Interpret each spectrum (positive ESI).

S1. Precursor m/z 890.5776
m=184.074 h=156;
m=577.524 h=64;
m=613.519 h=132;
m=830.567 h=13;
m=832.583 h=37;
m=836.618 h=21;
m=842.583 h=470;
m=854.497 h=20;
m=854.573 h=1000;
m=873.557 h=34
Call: Ion formula probably C46H85NO13P+. This scan alone may not settle the call. Retention time: 5.6 min.

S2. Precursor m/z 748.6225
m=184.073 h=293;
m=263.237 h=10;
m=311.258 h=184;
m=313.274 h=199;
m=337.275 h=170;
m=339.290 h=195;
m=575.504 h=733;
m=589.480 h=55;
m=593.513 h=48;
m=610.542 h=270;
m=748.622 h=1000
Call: Probably PC O-34:0, C42H86NO7P, as [M+H]+. This scan alone may not settle the call. (p = 0.75). Retention time: 7.5 min.
Annotated peaks: m/z 184.073 C5H15NO4P+; m/z 311.258 C19H35O3+; m/z 313.274 C19H37O3+; m/z 337.275 C21H37O3+; m/z 339.290 C21H39O3+; m/z 748.622 C42H87NO7P+ (precursor)

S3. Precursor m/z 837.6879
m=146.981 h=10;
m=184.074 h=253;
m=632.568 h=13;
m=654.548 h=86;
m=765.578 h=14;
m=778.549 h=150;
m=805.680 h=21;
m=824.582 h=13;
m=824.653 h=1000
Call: Ion formula probably C49H94N2O6P+. This scan alone may not settle the call. Retention time: 7.4 min.

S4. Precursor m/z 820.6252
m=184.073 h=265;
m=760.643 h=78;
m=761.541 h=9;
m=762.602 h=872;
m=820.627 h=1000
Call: Ion formula probably C48H87NO7P+. This scan alone may not settle the call. Retention time: 7.1 min.

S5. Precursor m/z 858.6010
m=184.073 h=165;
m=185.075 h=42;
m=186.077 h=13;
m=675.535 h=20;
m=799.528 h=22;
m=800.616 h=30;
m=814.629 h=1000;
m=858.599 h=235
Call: Ion formula probably C50H85NO8P+. Some main peaks are unassigned, so the spectrum may be mixed. Retention time: 6.9 min.

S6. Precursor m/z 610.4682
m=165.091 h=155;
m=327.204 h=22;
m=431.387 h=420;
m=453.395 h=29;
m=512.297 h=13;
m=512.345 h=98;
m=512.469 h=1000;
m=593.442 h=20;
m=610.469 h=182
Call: Ion formula probably C35H64NO7+. (p = 0.73). Retention time: 4.9 min.
Annotated peaks: m/z 165.091 C10H13O2+; m/z 431.387 C29H51O2+ (loss of C6H13NO5); m/z 512.469 C31H62NO4+ (loss of C4H2O3); m/z 610.469 C35H64NO7+ (precursor)

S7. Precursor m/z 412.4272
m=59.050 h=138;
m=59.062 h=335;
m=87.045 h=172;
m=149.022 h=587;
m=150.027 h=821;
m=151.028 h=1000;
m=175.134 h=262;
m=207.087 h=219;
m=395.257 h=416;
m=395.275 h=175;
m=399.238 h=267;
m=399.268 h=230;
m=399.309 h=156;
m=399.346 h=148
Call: Low-mass fragments fit 87.045 C4H7O2+, 59.050 C3H7O+. No formula scored well. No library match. Retention time: 5.0 min.

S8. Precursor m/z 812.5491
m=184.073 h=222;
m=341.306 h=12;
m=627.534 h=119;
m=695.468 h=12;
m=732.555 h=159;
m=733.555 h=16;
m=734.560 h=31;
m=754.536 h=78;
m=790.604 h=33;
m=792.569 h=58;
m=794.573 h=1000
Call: Ion formula probably C44H79NO10P+. Some main peaks are unassigned, so the spectrum may be mixed. Retention time: 6.0 min.

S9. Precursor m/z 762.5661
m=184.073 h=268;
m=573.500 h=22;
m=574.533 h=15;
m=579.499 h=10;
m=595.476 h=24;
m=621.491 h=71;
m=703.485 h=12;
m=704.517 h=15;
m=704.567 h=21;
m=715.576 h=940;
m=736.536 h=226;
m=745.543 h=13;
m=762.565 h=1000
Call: Ion formula probably C41H81NO9P+. Retention time: 5.6 min.

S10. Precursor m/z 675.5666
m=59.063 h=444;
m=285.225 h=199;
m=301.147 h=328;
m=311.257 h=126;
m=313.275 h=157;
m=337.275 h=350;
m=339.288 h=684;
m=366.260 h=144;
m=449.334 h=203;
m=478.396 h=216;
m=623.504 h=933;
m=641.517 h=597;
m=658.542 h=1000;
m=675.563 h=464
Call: Ranked ion formulas (unconfirmed): C39H76N2NaO5+ (74% of fragment height). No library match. Retention time: 7.3 min.

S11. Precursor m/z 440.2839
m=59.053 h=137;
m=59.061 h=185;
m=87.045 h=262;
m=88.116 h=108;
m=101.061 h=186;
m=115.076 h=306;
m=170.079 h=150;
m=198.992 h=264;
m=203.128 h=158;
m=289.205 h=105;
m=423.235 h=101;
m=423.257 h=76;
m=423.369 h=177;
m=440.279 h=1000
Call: Mass differences fit NH3 to 423.257. Low-mass fragments fit 87.045 C4H7O2+, 59.061 C2H7N2+. No formula scored well. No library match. Retention time: 5.2 min.

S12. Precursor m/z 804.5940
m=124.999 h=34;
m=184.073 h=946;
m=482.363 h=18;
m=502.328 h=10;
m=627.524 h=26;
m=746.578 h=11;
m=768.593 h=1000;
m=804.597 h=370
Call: Ion formula probably C47H83NO7P+. Retention time: 6.5 min.

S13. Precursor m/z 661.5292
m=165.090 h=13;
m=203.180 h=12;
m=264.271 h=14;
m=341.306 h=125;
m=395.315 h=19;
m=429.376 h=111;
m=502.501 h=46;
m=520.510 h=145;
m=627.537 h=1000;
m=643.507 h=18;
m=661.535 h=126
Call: Ion formula probably C36H74N2O6P+. Some main peaks are unassigned, so the spectrum may be mixed. Retention time: 5.9 min.

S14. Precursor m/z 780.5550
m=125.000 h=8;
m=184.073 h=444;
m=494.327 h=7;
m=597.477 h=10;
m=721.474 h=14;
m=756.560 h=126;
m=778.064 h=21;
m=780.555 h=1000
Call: Probably PC 36:5, C44H78NO8P, as [M+H]+. (p = 0.83). Retention time: 5.6 min.
Annotated peaks: m/z 184.073 C5H15NO4P+; m/z 780.555 C44H79NO8P+ (precursor)

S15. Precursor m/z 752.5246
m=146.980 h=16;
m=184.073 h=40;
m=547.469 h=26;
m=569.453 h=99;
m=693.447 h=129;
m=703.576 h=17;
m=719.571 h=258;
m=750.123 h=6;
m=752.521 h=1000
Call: Ion formula probably C40H76NNaO8P+. (p = 0.60). Retention time: 5.5 min.
Annotated peaks: m/z 146.980 C2H5NaO4P+; m/z 693.447 C37H67NaO8P+ (loss of C3H9N); m/z 752.521 C40H76NNaO8P+ (precursor)

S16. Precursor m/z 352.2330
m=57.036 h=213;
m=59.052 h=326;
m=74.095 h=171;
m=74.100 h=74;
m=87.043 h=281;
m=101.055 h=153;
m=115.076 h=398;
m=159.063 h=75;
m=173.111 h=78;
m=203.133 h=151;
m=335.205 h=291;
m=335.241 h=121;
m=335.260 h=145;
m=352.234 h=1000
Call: Mass differences fit NH3 to 335.205. Low-mass fragments fit 115.076 C6H11O2+, 87.043 C4H7O2+, 74.095 C4H12N+. No formula scored well. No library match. Retention time: 6.1 min.

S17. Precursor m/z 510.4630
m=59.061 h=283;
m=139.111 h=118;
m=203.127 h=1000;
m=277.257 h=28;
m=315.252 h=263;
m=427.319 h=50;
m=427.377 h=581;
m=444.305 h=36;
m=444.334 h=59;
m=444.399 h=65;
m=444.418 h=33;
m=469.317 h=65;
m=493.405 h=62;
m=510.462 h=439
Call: Low-mass fragments fit 59.061 C2H7N2+. Ranked ion formulas (unconfirmed): C30H60N3O3+ (68% of fragment height). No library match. Retention time: 5.5 min.

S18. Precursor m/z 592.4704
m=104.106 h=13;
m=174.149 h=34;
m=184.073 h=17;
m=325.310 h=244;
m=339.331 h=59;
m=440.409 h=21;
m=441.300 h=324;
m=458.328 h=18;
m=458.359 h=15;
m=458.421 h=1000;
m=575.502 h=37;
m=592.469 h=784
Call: Ranked ion formulas (unconfirmed): C34H62N3O5+ (66% of fragment height). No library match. Retention time: 4.8 min.

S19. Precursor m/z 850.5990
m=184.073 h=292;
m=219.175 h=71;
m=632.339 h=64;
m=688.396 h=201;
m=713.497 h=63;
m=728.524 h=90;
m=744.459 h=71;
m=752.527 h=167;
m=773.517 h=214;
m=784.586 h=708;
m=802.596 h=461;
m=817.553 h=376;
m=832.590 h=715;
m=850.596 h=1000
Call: Ion formula probably C48H85NO9P+. (p = 0.55). Retention time: 5.1 min.
Annotated peaks: m/z 184.073 C5H15NO4P+; m/z 219.175 C15H23O+; m/z 752.527 C42H75NO8P+ (loss of C6H10O); m/z 784.586 C44H83NO8P+ (loss of C4H2O); m/z 832.590 C48H83NO8P+ (loss of H2O); m/z 850.596 C48H85NO9P+ (precursor)

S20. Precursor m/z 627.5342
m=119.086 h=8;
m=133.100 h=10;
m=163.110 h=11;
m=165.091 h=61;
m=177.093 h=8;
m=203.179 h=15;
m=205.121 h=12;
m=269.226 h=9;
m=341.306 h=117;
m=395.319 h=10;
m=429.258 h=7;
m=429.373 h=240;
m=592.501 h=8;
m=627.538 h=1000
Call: Ion formula probably C41H71O4+. Retention time: 5.9 min.
Annotated peaks: m/z 133.100 C10H13+; m/z 163.110 C11H15O+; m/z 165.091 C10H13O2+; m/z 203.179 C15H23+; m/z 205.121 C13H17O2+; m/z 341.306 C21H41O3+; m/z 429.373 C29H49O2+ (loss of C12H22O2); m/z 627.538 C41H71O4+ (precursor)

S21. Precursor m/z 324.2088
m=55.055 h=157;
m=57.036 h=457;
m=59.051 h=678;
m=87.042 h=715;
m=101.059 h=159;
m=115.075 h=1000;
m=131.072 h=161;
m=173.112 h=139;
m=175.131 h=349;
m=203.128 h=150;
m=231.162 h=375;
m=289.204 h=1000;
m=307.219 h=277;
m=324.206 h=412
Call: Low-mass fragments fit 55.055 C4H7+. Ranked ion formulas (unconfirmed): C20H26N3O+ (38% of fragment height). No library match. Retention time: 5.4 min.

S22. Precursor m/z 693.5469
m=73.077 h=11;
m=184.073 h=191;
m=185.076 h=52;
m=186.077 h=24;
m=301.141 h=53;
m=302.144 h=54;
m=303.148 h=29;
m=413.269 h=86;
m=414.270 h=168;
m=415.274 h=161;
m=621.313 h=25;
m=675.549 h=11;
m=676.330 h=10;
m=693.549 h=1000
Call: Low-mass fragments fit 73.077 C3H9N2+. No formula scored well. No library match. Retention time: 4.8 min.

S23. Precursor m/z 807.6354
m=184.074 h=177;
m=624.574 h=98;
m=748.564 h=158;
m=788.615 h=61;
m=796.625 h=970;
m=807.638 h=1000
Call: Ion formula probably C45H89N2NaO6P+. Retention time: 7.2 min.

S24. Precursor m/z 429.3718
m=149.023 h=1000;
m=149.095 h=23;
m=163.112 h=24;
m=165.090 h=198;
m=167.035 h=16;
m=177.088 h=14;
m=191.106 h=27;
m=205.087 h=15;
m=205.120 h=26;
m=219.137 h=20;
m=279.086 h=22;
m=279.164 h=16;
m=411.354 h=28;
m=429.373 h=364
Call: Ion formula probably C29H49O2+. This scan alone may not settle the call. Some main peaks are unassigned, so the spectrum may be mixed. Retention time: 7.5 min.

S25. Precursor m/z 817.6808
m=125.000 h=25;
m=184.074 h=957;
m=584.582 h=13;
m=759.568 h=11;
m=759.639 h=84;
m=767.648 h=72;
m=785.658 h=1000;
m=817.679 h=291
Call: Ion formula probably C46H94N2O7P+. (p = 0.72). Retention time: 7.2 min.
Annotated peaks: m/z 184.074 C5H15NO4P+; m/z 759.639 C43H88N2O6P+ (loss of C3H6O); m/z 785.658 C45H90N2O6P+ (loss of CH4O); m/z 817.679 C46H94N2O7P+ (precursor)

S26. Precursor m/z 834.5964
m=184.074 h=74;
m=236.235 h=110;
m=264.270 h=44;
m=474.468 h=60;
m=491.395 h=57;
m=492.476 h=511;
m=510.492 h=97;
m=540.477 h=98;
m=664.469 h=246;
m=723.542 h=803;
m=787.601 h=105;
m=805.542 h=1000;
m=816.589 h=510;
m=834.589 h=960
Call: Ion formula probably C44H84NO13+. Retention time: 5.2 min.

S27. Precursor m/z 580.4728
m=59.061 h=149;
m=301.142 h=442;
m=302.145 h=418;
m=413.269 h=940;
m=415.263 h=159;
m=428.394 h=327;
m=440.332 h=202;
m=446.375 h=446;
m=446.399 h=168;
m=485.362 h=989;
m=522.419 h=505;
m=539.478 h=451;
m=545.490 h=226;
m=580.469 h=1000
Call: Low-mass fragments fit 59.061 C2H7N2+. No formula scored well. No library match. Retention time: 5.0 min.

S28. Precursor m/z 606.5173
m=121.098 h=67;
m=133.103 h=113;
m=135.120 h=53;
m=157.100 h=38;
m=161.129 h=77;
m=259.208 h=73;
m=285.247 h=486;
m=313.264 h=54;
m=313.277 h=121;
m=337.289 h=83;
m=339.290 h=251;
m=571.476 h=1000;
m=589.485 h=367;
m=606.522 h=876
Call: Mass differences fit NH3 to 589.485, H2O + NH3 to 571.476. No formula scored well. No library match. Retention time: 7.0 min.

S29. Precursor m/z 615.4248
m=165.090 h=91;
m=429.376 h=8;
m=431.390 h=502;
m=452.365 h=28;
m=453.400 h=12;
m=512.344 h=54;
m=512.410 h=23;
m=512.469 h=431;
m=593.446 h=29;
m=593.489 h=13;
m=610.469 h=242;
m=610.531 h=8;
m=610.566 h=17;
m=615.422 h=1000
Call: Ion formula probably C35H60NaO7+. This ion alone may not settle the call. Retention time: 4.9 min.

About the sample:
This injection: method: QTOF positive mode; run type: pooled QC
Data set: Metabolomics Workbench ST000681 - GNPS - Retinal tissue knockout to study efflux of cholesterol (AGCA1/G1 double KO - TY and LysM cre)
